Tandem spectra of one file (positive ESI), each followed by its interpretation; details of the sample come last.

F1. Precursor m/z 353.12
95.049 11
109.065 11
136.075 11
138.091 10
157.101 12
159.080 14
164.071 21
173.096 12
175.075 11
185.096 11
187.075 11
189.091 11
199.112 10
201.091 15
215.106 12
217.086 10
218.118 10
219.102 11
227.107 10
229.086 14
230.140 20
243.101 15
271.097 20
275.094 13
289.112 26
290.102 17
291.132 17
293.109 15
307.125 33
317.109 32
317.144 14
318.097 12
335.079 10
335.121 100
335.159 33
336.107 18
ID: Reads as calcium adduct ion (CaC15H25N2O3S+). Confidence 0.65. RT 2.8 min.

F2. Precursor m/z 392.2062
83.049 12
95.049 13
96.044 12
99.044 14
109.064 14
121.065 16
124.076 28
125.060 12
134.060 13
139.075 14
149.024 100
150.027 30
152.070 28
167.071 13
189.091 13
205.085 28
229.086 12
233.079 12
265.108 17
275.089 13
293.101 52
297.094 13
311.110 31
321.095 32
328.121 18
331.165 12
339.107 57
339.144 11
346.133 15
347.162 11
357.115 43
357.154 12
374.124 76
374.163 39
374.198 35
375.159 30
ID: Low-mass fragments fit 99.044 C5H7O2+. No formula scored well. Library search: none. RT 2.9 min.

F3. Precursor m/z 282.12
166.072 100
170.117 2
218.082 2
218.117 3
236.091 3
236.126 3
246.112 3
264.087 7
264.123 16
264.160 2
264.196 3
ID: No formula scored well. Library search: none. RT 3.3 min.

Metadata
Source given for the study: environmental samples
Mass spectrometer: Q Exactive
Study design: Non-targeted LC-MS/MS of dissolved organic matter extracted from coral reef seawater collected during a cruise across several reef sites. The design compares reef water samples from different sites, with system blanks as controls.
Preparation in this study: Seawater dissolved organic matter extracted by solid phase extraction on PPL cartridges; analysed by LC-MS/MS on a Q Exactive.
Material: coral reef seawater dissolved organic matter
Setting: coral reef
Extract: PPL solid phase extraction
Study: Coral Reef DOM - HRAMP
